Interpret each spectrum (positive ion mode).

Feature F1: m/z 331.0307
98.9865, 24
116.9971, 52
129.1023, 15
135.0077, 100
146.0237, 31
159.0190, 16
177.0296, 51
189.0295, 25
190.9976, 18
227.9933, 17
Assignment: By mass alone: 129.1023 C6H13N2O+. Formula candidates: C9H13N2NaO8P+ 0.23. It comes off at 2.3 min.

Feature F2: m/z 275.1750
70.0655, 2
72.0810, 60 [C4H10N+ (piece *N1CCCC1)]
84.0809, 2
119.0493, 3
147.0440, 56 [C9H7O2+ coumaroyl acylium]
204.1019, 100 [C12H14NO2+ (piece *CCCNC(=O)C=Cc1ccc(O)cc1)]
206.9823, 2
214.0708, 2
243.0471, 1
275.1746, 55 [C16H23N2O2+ precursor]
Assignment: Likely O=C(C=Cc1ccc(O)cc1)NCCCN1CCCC1 (C16H22N2O2, [M+H]+). It comes off at 3.0 min.
Chance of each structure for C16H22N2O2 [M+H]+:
O=C(C=Cc1ccc(O)cc1)NCCCN1CCCC1 (72%)
none of these (28%)

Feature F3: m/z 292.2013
72.0810, 50 [C4H10N+]
123.0233, 18
147.0440, 97 [C9H7O2+]
149.0025, 24
149.0389, 46
176.9974, 25
195.0079, 31
204.1020, 100 [C12H14NO2+ loss of C4H12N2]
275.1750, 38 [C16H23N2O2+ loss of NH3]
292.2014, 30 [C16H26N3O2+ precursor]
Assignment: Best ion formula, uncertain: C16H26N3O2+. It comes off at 2.6 min.
Chance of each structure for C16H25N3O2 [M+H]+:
p-Coumaroyl spermidine, NCCCNCCCCNC(=O)C=Cc1ccc(O)cc1 (6%)
NCCCCNCCCNC(=O)C=Cc1ccc(O)cc1 (in silico) (6%)
CC(=O)c1cccc(C(=O)NCCCNCCCCN)c1 (in silico) (4%)
none of these (84%)

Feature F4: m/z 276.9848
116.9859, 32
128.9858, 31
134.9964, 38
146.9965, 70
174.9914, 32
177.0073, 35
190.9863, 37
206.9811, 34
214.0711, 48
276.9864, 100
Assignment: Not annotated. It comes off at 3.3 min.

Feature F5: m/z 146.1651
72.0810, 100 [C4H10N+ loss of C3H10N2]
75.0919, 6 [C3H11N2+ loss of C4H9N]
84.0809, 6
86.0601, 3
91.0542, 24
112.1121, 30
118.9674, 1
119.0491, 50
129.1386, 13 [C7H17N2+ loss of NH3]
146.1652, 10 [C7H20N3+ precursor]
Assignment: [M+H]+ of C7H19N3; probably spermidine, NCCCCNCCCN or a near isomer. It comes off at 3.0 min.
Chance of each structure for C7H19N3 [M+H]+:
spermidine, NCCCCNCCCN (44%)
none of these (56%)

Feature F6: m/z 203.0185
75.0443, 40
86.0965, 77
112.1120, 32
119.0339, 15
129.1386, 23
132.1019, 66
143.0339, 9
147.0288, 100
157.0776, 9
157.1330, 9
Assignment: No confident match or formula. It comes off at 3.3 min.

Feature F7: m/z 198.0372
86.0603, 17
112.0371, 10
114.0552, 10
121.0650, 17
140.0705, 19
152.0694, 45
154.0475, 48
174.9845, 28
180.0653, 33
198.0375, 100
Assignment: Best ion formula, uncertain: C6H9NNaO5+. It comes off at 3.0 min.

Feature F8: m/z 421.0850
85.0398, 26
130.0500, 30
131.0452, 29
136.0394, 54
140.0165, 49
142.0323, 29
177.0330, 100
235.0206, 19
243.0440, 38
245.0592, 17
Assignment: Formula candidates: C22H17N2O5S+ 0.56. The first would be C22H16N2O5S as [M+H]+. Assuming C22H17N2O5S+: fragment formulas: 142.0323 C6H8NOS+, 140.0165 C6H6NOS+, 136.0394 C7H6NO2+, 131.0452 C4H7N2O3+, 130.0500 C5H8NO3+, 85.0398 C3H5N2O+. It comes off at 2.9 min.

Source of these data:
Source: Solanum lycopersicum
Instrument: Q Exactive
This injection: method: Scherzo column, positive ESI, Q Exactive; extract: methanol-water (1:1); material: Leaves
Data set: Tomato Endophyte Positive Mode
Keywords: Tomato, Endophyte
